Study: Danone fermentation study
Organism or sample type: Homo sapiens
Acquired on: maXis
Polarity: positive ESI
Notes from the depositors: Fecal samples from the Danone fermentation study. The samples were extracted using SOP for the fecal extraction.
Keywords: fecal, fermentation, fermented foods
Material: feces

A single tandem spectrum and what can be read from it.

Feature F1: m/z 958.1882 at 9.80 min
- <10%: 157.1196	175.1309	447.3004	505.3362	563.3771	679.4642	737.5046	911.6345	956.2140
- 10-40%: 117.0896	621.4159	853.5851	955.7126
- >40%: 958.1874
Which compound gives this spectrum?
Unknown.
